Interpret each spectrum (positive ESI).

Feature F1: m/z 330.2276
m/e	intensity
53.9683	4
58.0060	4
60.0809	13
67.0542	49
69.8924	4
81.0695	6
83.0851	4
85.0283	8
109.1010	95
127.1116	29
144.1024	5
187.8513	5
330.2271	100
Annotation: Assigned ions: 127.1116 C8H15O+, 109.1010 C8H13+, 67.0542 C5H7+. Likely formula C17H31NO5 ([M+H]+, ion C17H32NO5+). RT 289 s.

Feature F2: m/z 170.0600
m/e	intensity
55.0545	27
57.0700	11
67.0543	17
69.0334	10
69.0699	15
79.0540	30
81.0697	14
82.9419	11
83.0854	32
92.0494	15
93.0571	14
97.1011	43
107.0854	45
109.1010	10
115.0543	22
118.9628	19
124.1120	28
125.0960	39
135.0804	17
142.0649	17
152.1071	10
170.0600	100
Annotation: Losses from the precursor: CO to 142.0649. Ion formula C11H8NO+; adduct and structure open. A better scan would help confirm this. RT 181 s.

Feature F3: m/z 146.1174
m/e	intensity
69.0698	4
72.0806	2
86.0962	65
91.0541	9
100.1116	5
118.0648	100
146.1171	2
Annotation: Losses from the precursor: C2H4O2 to 86.0962. Main product ions: 100.1116 C6H14N+, 86.0962 C5H12N+. Ion formula C7H16NO2+; adduct and structure open. RT 179 s.

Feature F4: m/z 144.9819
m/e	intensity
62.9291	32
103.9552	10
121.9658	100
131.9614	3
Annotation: Likely inorganic or metal-containing ion. RT 388 s.

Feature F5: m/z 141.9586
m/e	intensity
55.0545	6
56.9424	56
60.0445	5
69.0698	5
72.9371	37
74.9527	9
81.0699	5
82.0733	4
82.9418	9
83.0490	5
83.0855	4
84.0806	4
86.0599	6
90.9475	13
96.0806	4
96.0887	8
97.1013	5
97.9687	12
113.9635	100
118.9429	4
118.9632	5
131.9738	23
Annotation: Probably not a sample metabolite as such: iron adduct ion, FeC3H4NO2+. RT 65 s.

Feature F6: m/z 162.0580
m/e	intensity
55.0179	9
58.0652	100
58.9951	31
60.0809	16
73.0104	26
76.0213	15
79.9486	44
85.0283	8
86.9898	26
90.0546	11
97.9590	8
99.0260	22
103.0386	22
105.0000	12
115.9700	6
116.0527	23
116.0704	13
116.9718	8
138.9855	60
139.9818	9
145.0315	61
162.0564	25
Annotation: Losses from the precursor: NH3 to 145.0315, CH2O2 to 116.0527. Fragment formulas: 145.0315 C6H9O2S+, 58.0652 C3H8N+. Likely formula C6H11NO2S ([M+H]+, ion C6H12NO2S+). RT 74 s.
Chance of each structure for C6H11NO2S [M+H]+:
  0.13 CC1(C)NC(C(=O)O)CS1
  0.12 2-ethyl-1,3-thiazolidine-4-carboxylic acid, CCC1NC(C(=O)O)CS1
  0.75 none of these

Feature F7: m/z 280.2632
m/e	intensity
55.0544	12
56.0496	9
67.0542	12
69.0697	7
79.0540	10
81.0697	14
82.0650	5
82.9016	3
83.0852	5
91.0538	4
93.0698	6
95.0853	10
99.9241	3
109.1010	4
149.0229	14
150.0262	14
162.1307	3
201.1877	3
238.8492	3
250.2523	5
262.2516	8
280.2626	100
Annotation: Losses from the precursor: H2O to 262.2516, CH2O to 250.2523. Ion formula C18H34NO+; adduct and structure open. RT 388 s.

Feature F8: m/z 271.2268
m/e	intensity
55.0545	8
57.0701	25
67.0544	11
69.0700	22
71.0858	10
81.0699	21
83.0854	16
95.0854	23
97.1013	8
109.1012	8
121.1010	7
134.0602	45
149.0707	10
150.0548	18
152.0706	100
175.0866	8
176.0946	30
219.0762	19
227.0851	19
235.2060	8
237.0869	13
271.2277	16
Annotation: Ion formula C16H31O3+; adduct and structure open. A better scan would help confirm this. RT 95 s.

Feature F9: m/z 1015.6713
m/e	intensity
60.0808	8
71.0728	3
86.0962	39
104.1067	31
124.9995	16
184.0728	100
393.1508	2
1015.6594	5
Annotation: Fragments with one fitting formula: 104.1067 C5H14NO+, 86.0962 C5H12N+, 60.0808 C3H10N+. Possible markers: 104.1067 (choline). RT 447 s.

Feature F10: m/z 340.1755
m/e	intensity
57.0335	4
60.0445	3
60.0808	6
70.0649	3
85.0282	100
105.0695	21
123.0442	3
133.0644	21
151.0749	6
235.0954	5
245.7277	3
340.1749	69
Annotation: Fragment formulas: 133.0644 C9H9O+, 105.0695 C8H9+, 85.0282 C4H5O2+. Ion formula probably C17H26NO6+. RT 225 s.

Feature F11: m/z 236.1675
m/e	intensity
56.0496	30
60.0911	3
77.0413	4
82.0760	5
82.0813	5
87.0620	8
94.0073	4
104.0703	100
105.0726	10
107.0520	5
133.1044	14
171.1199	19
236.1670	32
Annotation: Fragments with one fitting formula: 104.0703 C4H10NO2+. Formula candidates: C11H26NO2S+ (74% of fragment height). If right, neutral C11H25NO2S, [M+H]+. RT 264 s.

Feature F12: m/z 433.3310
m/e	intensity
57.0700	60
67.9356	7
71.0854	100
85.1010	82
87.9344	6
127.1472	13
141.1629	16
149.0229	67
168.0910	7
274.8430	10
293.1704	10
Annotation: Fragments: 85.1010 C6H13+, 71.0854 C5H11+. Likely formula C27H44O4 ([M+H]+, ion C27H45O4+). Class: Benzene and substituted derivatives. RT 510 s.
Chance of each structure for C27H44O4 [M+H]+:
  0.14 CC(C)CCCCCCCOC(=O)c1ccccc1C(=O)OCCCCCCC(C)C
  0.09 2-O-decyl 1-O-nonyl benzene-1,2-dicarboxylate, CCCCCCCCCCOC(=O)c1ccccc1C(=O)OCCCCCCCCC
  0.77 none of these

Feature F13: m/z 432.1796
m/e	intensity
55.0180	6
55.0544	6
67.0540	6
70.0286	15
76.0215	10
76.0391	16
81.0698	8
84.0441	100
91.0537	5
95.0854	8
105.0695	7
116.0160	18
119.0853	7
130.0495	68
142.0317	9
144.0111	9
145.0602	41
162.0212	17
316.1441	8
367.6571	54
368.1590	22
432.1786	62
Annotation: Fragments with one fitting formula: 145.0602 C5H9N2O3+, 130.0495 C5H8NO3+, 84.0441 C4H6NO+, 76.0391 C2H6NO2+, 70.0286 C3H4NO+. Possible markers: 84.0441 (glutamate or glutamine fragment). RT 308 s.

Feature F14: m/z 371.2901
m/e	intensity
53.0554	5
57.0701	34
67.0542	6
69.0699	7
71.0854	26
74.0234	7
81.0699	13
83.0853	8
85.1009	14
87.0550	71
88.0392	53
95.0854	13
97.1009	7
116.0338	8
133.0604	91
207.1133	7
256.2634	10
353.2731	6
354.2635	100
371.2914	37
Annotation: Losses from the precursor: NH3 to 354.2635. Main product ions: 354.2635 C20H36NO4+, 133.0604 C4H9N2O3+, 88.0392 C3H6NO2+, 87.0550 C3H7N2O+, 71.0854 C5H11+, 57.0701 C4H9+. [M+H]+ of C20H38N2O4; probably 4-amino-2-(hexadecanoylamino)-4-oxobutanoic acid, CCCCCCCCCCCCCCCC(=O)NC(CC(N)=O)C(=O)O or a near isomer. Class: Carboxylic acids and derivatives. RT 472 s.
Chance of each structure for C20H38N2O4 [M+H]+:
  0.74 4-amino-2-(hexadecanoylamino)-4-oxobutanoic acid, CCCCCCCCCCCCCCCC(=O)NC(CC(N)=O)C(=O)O
  0.26 none of these

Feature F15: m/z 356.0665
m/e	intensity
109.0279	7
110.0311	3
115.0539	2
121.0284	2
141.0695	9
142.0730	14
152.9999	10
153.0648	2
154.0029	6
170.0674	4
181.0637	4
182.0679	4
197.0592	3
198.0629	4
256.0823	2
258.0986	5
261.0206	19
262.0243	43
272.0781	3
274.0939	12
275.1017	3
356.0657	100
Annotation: Probably not a sample metabolite as such: calcium adduct ion, CaC10H21N2O7Cl+. RT 262 s.

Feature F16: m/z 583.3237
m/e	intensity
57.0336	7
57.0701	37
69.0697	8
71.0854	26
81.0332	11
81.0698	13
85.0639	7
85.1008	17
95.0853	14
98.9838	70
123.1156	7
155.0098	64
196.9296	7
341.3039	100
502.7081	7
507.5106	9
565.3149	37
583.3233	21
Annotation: Probably LPI 18:0, C27H53O12P, as [M+H-H2O]+. RT 408 s.

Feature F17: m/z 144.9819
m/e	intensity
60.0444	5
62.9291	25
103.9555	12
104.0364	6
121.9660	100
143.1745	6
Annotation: Likely inorganic or metal-containing ion. RT 586 s.

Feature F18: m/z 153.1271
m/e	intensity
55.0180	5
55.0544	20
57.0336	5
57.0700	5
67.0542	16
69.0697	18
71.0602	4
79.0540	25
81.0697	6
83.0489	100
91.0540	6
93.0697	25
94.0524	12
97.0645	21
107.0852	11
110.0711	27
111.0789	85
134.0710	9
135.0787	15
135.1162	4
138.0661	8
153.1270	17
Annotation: Losses from the precursor: C3H6 to 111.0789, C2H6O to 107.0852, C4H8 to 97.0645. [M+H]+ of C10H16O; a weak lead is 2,4-Decadienal, CCCCCC=CC=CC=O or something close to it. RT 600 s.
Chance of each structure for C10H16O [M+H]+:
  0.68 2,4-Decadienal, CCCCCC=CC=CC=O
  0.07 deca-1,4-dien-3-one, C=CC(=O)C=CCCCCC
  0.25 none of these

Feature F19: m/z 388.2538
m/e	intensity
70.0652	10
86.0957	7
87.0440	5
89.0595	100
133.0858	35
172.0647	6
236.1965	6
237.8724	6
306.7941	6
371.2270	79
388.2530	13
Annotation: Losses from the precursor: NH3 to 371.2270. [M+NH4]+ of C16H34O9, probably Octaethylene glycol, OCCOCCOCCOCCOCCOCCOCCOCCO. RT 229 s.
Chance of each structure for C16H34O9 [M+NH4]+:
  0.89 Octaethylene glycol, OCCOCCOCCOCCOCCOCCOCCOCCO
  0.11 none of these

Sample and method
Organism or sample type: Mus musculus
Instrument: Q Exactive
Project: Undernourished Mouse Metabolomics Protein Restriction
